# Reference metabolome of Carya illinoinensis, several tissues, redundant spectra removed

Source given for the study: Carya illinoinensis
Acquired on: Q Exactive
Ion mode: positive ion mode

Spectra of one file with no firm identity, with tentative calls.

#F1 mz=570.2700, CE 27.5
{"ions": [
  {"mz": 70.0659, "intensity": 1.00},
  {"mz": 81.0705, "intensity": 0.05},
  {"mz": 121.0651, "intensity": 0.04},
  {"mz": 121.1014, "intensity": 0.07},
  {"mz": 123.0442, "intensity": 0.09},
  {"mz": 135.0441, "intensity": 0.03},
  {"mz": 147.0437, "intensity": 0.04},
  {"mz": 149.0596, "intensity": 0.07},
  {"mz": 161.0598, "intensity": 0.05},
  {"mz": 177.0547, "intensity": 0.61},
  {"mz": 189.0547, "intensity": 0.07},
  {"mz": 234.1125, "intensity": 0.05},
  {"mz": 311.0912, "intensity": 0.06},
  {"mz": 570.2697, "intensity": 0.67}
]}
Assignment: Small ions: 123.0442 C7H7O2+, 121.1014 C9H13+.

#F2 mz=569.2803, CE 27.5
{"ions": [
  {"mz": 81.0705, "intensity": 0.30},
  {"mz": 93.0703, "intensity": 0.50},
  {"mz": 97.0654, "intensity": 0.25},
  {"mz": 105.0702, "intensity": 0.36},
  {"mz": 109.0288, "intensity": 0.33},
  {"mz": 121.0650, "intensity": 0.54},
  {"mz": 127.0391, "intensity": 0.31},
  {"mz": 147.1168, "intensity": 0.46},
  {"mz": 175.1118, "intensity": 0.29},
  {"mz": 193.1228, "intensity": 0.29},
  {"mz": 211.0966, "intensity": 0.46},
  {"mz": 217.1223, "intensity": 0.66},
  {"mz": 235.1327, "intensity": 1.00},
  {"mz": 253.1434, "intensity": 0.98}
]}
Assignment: Tentative formulas, best first: C25H45O14+ (84% of fragment height). If right, neutral C25H44O14, [M+H]+. If C25H45O14+: fragments: 253.1434 C14H21O4+, 235.1327 C14H19O3+, 217.1223 C14H17O2+, 211.0966 C11H15O4+, 193.1228 C12H17O2+, 175.1118 C12H15O+, 147.1168 C11H15+, 127.0391 C6H7O3+, 121.0650 C8H9O+, 109.0288 C6H5O2+, 105.0702 C8H9+, 97.0654 C6H9O+, 93.0703 C7H9+, 81.0705 C6H9+.

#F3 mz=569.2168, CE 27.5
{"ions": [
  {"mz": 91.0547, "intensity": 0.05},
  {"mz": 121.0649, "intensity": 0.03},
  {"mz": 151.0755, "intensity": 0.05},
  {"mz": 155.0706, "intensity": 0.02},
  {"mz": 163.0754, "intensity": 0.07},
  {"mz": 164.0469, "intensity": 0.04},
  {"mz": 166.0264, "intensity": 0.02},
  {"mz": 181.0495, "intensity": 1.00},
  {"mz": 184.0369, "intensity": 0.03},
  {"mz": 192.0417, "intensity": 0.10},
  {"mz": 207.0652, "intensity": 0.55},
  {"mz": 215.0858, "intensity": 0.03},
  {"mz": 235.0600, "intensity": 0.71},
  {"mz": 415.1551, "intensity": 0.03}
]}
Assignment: Tentative formulas, best first: C34H33O8+ (97% of fragment height). If right, neutral C34H32O8, [M+H]+. If C34H33O8+: main product ions: 235.0600 C12H11O5+, 207.0652 C11H11O4+, 181.0495 C9H9O4+, 163.0754 C10H11O2+, 151.0755 C9H11O2+, 91.0547 C7H7+.
